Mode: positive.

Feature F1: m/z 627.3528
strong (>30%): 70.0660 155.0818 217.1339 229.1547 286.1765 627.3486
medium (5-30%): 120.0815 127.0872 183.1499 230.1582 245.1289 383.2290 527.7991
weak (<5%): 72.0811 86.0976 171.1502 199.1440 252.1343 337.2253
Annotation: Peaks explained: 229.1547 C11H21N2O3+, 155.0818 C7H11N2O2+, 70.0660 C4H8N+. Tentatively Isoleucine, L-prolyl-phenylalanyl-prolylglycyl-prolyl-, CCC(C)C(NC(=O)C1CCCN1C(=O)CNC(=O)C1CCCN1C(=O)C(Cc1ccccc1)NC(=O)C1CCCN1)C(=O)O or a related isomer (C32H46N6O7, [M+H]+). Class: Polypeptides. (p = 0.68). Retention 7.0 min.
Structure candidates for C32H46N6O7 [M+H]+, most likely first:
- Isoleucine, L-prolyl-phenylalanyl-prolylglycyl-prolyl-, CCC(C)C(NC(=O)C1CCCN1C(=O)CNC(=O)C1CCCN1C(=O)C(Cc1ccccc1)NC(=O)C1CCCN1)C(=O)O (0.68)
- not listed (0.32)

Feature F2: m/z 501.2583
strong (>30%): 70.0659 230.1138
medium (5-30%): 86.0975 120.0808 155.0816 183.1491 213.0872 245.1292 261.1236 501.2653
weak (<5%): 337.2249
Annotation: By mass alone: 120.0808 C8H10N+, 70.0659 C4H8N+. Often a marker: 70.0659 (proline immonium); isomers are possible. No confident formula. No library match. Retention 7.0 min.

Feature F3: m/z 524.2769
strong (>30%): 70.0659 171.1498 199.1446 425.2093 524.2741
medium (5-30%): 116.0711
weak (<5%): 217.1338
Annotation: By mass alone: 171.1498 C9H19N2O+, 116.0711 C5H10NO2+, 70.0659 C4H8N+. Often a marker: 70.0659 (proline immonium); isomers are possible. No confident formula. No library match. Retention 7.1 min.

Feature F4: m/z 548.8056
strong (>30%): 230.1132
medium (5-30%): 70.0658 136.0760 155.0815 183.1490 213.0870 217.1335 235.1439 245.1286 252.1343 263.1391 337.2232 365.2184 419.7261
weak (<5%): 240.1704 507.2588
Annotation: By mass alone: 136.0760 C8H10NO+, 70.0658 C4H8N+. Often a marker: 136.0760 (tyrosine immonium), 70.0658 (proline immonium); isomers are possible. No confident formula. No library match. Retention 7.3 min.

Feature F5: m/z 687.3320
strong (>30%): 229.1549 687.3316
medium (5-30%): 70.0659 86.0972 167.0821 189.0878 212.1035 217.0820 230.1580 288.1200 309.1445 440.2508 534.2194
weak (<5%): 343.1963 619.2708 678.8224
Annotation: By mass alone: 86.0972 C5H12N+, 70.0659 C4H8N+. Often a marker: 70.0659 (proline immonium); isomers are possible. No confident formula. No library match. Retention 7.3 min.

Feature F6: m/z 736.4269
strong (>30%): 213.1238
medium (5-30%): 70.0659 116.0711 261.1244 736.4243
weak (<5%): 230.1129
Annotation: By mass alone: 116.0711 C5H10NO2+, 70.0659 C4H8N+. No confident formula. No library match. Retention 7.3 min.

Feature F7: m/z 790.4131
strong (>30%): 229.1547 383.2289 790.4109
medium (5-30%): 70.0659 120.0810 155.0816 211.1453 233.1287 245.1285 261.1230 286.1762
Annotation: Assigned ions: 233.1287 C13H17N2O2+, 229.1547 C11H21N2O3+, 70.0659 C4H8N+. [M+H]+ of C41H55N7O9; probably CCC(C)C(NC(=O)C1CCCN1C(=O)CNC(=O)C1CCCN1C(=O)C(Cc1ccccc1)NC(=O)C1CCCN1C(=O)C(N)Cc1ccc(O)cc1)C(=O)O or a near isomer. (p = 0.71). Retention 7.4 min.
Structure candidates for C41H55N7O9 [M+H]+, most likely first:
- CCC(C)C(NC(=O)C1CCCN1C(=O)CNC(=O)C1CCCN1C(=O)C(Cc1ccccc1)NC(=O)C1CCCN1C(=O)C(N)Cc1ccc(O)cc1)C(=O)O (0.71)
- not listed (0.29)

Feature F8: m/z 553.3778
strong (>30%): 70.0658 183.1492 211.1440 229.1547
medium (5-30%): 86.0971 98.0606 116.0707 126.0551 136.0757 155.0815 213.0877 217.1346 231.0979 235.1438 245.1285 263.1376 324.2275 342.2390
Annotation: By mass alone: 116.0707 C5H10NO2+, 86.0971 C5H12N+, 70.0658 C4H8N+. Often a marker: 86.0971 (leucine or isoleucine immonium), 70.0658 (proline immonium); isomers are possible. No confident formula. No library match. Retention 7.4 min.

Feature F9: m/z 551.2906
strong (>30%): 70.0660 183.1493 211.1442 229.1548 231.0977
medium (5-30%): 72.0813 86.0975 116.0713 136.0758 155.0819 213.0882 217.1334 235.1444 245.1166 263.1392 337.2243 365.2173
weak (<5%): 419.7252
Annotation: By mass alone: 116.0713 C5H10NO2+, 72.0813 C4H10N+, 70.0660 C4H8N+. Often a marker: 70.0660 (proline immonium); isomers are possible. Ranked ion formulas (unconfirmed): C33H40N2NaO4+ (score 0.17, explains 92%). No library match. Retention 7.5 min.

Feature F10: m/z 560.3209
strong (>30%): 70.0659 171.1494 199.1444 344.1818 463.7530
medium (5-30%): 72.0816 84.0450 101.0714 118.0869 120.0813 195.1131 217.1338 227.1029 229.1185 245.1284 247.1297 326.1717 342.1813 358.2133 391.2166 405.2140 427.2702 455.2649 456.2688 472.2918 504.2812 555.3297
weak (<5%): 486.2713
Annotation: By mass alone: 118.0869 C5H12NO2+, 72.0816 C4H10N+, 70.0659 C4H8N+. Often a marker: 70.0659 (proline immonium); isomers are possible. No confident formula. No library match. Retention 7.7 min.

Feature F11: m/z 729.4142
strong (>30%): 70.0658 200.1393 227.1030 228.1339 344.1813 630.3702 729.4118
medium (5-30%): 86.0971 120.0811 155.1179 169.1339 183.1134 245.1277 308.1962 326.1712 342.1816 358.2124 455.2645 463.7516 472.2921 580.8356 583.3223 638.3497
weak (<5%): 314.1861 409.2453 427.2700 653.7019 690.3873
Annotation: By mass alone: 120.0811 C8H10N+, 86.0971 C5H12N+, 70.0658 C4H8N+. Often a marker: 86.0971 (leucine or isoleucine immonium), 70.0658 (proline immonium); isomers are possible. No confident formula. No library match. Retention 8.9 min.

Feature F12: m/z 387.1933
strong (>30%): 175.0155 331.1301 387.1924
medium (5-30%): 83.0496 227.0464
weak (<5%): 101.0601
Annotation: Neutral losses: C4H8 to 331.1301. By mass alone: 83.0496 C5H7O+. Ranked ion formulas (unconfirmed): C19H32O6P+ (score 0.35, explains 100%). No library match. Retention 11.0 min.

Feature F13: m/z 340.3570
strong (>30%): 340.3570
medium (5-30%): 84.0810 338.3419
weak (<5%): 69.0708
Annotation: Main product ions: 84.0810 C5H10N+, 69.0708 C5H9+. Ion formula C22H46NO+; adduct and structure open. Retention 21.4 min.

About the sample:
MS platform: impact II
This injection: medium: seawater medium B; run type: medium control
Dataset: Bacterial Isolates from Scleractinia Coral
